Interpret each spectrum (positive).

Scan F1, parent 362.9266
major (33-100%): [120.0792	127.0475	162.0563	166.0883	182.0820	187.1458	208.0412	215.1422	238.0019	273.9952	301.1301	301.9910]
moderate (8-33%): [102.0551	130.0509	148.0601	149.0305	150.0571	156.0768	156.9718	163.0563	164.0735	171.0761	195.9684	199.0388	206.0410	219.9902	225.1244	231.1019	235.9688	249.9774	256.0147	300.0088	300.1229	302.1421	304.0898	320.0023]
Small ions: 102.0551 C4H8NO2+. No confident formula. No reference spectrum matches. Retention time: 0.5 min.

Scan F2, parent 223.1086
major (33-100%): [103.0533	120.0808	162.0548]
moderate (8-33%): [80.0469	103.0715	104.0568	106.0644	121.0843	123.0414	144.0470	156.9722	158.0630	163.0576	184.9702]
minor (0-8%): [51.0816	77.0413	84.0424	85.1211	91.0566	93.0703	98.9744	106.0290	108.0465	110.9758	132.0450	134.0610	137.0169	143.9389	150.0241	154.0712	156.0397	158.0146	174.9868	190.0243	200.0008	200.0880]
Ion C11H15N2O3+, likely [M+H]+ of C11H14N2O3; structure open. Class: Carboxylic acids and derivatives. Retention time: 0.6 min.
Possible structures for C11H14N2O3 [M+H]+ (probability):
  2-acetamido-N-hydroxy-3-phenylpropanamide, CC(=O)NC(Cc1ccccc1)C(=O)NO, p=0.04
  2-(methylcarbamoylamino)-3-phenylpropanoic acid, CNC(=O)NC(Cc1ccccc1)C(=O)O, p=0.03
  Glycyl-phenylalanine, NCC(=O)NC(Cc1ccccc1)C(=O)O, p=0.03
  not listed, p=0.90
Fragment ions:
  162.0548 C9H8NO2+ (loss of C2H7NO)
  134.0610 C8H8NO+ (loss of C3H7NO2)
  132.0450 C8H6NO+ (loss of C3H9NO2)
  120.0808 C8H10N+
  106.0644 C7H8N+
  106.0290 C6H4NO+
  103.0533 C8H7+
  93.0703 C7H9+

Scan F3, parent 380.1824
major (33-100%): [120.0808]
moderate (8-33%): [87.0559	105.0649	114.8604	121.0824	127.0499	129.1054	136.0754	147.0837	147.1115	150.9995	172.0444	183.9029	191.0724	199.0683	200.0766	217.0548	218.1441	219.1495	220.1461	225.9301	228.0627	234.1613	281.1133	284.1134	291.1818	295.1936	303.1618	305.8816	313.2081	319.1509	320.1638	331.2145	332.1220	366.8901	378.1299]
Small ions: 147.1115 C6H15N2O2+, 120.0808 C8H10N+, 105.0649 C3H9N2O2+, 87.0559 C3H7N2O+. Often a marker: 120.0808 (phenylalanine immonium); isomers are possible. No confident formula. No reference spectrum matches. Retention time: 1.3 min.

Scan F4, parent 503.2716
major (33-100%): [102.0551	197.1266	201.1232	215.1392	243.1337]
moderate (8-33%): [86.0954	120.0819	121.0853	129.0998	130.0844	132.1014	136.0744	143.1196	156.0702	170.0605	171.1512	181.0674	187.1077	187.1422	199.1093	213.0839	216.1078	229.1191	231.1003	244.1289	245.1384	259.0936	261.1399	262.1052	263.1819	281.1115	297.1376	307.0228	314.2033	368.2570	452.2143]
Best ion formula, uncertain: C22H39N4O9+. Retention time: 2.9 min.
Possible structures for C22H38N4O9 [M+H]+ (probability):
  CC(C)CC(N)C(=O)NC(CCC(=O)O)C(=O)NC(CCC(=O)O)C(=O)NC(CC(C)C)C(=O)O, p=0.32
  not listed, p=0.68
Fragment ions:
  368.2570 C19H34N3O4+
  281.1115 C13H17N2O5+
  261.1399 C18H17N2+
  259.0936 C10H15N2O6+
  244.1289 C10H18N3O4+
  243.1337 C11H19N2O4+
  229.1191 C10H17N2O4+
  215.1392 C10H19N2O3+
  213.0839 C4H13N4O6+
  201.1232 C9H17N2O3+
  199.1093 C9H15N2O3+
  187.1077 C8H15N2O3+
  170.0605 C11H8NO+
  132.1014 C6H14NO2+
  121.0853 C5H13O3+
  120.0819 C8H10N+
  102.0551 C4H8NO2+
  86.0954 C5H12N+

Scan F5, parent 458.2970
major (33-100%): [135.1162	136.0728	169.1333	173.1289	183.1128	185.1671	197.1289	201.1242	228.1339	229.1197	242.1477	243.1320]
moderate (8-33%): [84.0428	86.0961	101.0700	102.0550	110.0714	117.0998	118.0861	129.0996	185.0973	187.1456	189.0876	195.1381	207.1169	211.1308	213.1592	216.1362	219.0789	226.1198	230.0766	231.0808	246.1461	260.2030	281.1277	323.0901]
Small ions: 118.0861 C5H12NO2+, 102.0550 C4H8NO2+, 101.0700 C4H9N2O+, 86.0961 C5H12N+. Often a marker: 86.0961 (leucine or isoleucine immonium); isomers are possible. No confident formula. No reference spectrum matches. Retention time: 3.0 min.

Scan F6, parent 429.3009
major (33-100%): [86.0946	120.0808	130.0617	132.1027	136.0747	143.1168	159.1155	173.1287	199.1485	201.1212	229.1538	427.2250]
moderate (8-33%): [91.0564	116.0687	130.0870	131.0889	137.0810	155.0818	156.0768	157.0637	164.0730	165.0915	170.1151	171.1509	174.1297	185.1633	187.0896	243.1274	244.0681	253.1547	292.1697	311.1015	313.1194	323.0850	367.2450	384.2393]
Small ions: 132.1027 C6H14NO2+, 130.0870 C6H12NO2+, 120.0808 C8H10N+. Often a marker: 120.0808 (phenylalanine immonium); isomers are possible. No confident formula. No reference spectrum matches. Retention time: 3.3 min.

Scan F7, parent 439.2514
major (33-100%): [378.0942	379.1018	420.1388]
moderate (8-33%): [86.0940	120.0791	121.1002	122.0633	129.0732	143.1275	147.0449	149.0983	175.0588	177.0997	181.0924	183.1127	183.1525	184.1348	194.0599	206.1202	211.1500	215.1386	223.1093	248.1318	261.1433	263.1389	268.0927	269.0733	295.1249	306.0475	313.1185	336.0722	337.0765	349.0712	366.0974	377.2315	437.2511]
No confident formula. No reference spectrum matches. Retention time: 3.8 min.

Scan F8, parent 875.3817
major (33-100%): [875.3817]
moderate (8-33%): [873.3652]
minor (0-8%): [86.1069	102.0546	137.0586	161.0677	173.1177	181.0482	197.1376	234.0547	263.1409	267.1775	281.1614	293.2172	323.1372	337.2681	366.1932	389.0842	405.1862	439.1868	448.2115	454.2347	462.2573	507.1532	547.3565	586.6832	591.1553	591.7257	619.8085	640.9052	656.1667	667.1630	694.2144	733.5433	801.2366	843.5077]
Small ions: 102.0546 C4H8NO2+. No confident formula. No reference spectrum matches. Retention time: 4.3 min.

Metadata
Sample origin: Mus musculus
Acquired on: maXis
Time: day of treatment: d4
Material: feces
Treatment: pHMO in drinking water
Method: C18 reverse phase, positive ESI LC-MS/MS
Treatment stage: Treatment
Accession: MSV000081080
